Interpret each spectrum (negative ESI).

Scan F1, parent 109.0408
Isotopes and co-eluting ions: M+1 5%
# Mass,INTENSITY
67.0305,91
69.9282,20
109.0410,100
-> C5H5N2O-; most likely C5H6N2O as [M-H]-. No structure assigned. This scan alone may not settle the call. Estimated probability 0.90. Eluted at 18.8 min. Collision energy 77.
Peak assignments: 109.0410: precursor; 67.0305: C3H3N2-
Possible structures for C5H6N2O [M-H]- (probability): 1-Acetylimidazole, CC(=O)n1ccnc1 (14%); none of these (86%)

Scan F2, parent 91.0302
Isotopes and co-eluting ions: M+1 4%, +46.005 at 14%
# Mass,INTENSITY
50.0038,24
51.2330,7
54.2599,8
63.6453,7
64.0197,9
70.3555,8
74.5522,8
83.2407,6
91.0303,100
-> C5H3N2-; most likely C5H4N2 as [M-H]-. No structure assigned. Eluted at 18.8 min. Collision energy 77.

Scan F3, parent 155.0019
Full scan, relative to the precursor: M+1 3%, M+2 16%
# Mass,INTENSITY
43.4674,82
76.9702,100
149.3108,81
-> Composition C3H7O5S-; not identified further. This scan alone may not settle the call. Eluted at 18.8 min. Collision energy 77.

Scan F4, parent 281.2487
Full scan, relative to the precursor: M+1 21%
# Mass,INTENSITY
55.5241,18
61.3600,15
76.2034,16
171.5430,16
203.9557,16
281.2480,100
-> Composition C18H33O2-; not identified further. This scan alone may not settle the call. Eluted at 18.8 min. Collision energy 77.

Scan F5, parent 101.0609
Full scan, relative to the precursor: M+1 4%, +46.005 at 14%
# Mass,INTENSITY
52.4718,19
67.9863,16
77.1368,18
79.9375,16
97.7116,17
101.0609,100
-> Composition C5H9O2-; not identified further. This scan alone may not settle the call. Eluted at 18.8 min. Collision energy 77.

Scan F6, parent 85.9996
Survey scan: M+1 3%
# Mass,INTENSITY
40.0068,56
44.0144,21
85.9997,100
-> Composition CN3O2-; not identified further. This scan alone may not settle the call. Eluted at 18.8 min. Collision energy 77.

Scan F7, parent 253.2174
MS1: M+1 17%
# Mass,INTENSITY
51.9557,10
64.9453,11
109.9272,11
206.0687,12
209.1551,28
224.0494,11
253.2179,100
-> A weak lead: FA 16:1, C16H30O2, [M-H]-. Eluted at 18.8 min. Collision energy 77.

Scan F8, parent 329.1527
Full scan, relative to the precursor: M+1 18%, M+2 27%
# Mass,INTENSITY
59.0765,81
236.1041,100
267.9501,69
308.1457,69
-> Tentative composition C17H26ClO4-. This scan alone may not settle the call. Some main peaks are unassigned, so the spectrum may be mixed. Eluted at 18.8 min. Collision energy 77.

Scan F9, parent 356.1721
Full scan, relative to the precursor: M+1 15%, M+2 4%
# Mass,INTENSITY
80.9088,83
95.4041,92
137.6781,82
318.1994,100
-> Tentative composition C17H26NO7-. This scan alone may not settle the call. Some main peaks are unassigned, so the spectrum may be mixed. Eluted at 18.8 min. Collision energy 77.

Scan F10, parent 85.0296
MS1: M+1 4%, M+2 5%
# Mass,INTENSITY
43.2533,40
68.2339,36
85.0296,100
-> Tentative composition C4H5O2-. This scan alone may not settle the call. Eluted at 18.8 min. Collision energy 77.

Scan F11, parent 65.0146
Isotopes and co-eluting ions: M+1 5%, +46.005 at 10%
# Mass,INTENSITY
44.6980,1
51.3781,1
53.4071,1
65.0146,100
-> Composition C3HN2-; not identified further. This scan alone may not settle the call. Eluted at 18.9 min. Collision energy 77.

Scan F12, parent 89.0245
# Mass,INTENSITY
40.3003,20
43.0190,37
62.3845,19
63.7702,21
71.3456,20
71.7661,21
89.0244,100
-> Composition C3H5O3-; not identified further. This scan alone may not settle the call. Eluted at 18.9 min. Collision energy 77.

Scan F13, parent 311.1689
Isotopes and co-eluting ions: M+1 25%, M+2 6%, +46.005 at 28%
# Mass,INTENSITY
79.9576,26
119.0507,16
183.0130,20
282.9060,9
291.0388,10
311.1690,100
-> [M-H]- of C17H28O3S; a weak lead is C11-LAS, CCCCCCC(CCCC)c1ccc(S(=O)(=O)O)cc1 or something close to it. Class: Benzene and substituted derivatives. Estimated probability 0.54. Eluted at 18.9 min. Collision energy 77.
Peak assignments: 311.1690: precursor; 183.0130: C8H7O3S-; 119.0507: C8H7O-
Possible structures for C17H28O3S [M-H]- (probability): C11-LAS, CCCCCCC(CCCC)c1ccc(S(=O)(=O)O)cc1 (30%); 4-undecan-3-ylbenzenesulfonic acid, CCCCCCCCC(CC)c1ccc(S(=O)(=O)O)cc1 (8%); 4-undecan-2-ylbenzenesulfonic acid, CCCCCCCCCC(C)c1ccc(S(=O)(=O)O)cc1 (3%); none of these (59%)

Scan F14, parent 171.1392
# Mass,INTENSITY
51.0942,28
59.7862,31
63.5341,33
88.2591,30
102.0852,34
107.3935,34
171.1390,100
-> Composition C10H19O2-; not identified further. This scan alone may not settle the call. Some main peaks are unassigned, so the spectrum may be mixed. The spectrum may be mixed. Eluted at 18.9 min. Collision energy 77.

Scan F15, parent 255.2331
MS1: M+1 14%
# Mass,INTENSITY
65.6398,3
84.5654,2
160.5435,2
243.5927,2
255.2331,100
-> Composition C16H31O2-; not identified further. This scan alone may not settle the call. Eluted at 18.9 min. Collision energy 77.

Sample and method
Organism: Escherichia coli
Mass spectrometer: Thermo Orbitrap Exploris 240
Preparation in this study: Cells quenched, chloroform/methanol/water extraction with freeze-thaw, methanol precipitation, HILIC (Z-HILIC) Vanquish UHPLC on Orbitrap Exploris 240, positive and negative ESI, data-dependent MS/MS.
Material: bacterial cell pellet
Time: 0 h
Dose: 4x MIC
Strain: clinical isolate
Data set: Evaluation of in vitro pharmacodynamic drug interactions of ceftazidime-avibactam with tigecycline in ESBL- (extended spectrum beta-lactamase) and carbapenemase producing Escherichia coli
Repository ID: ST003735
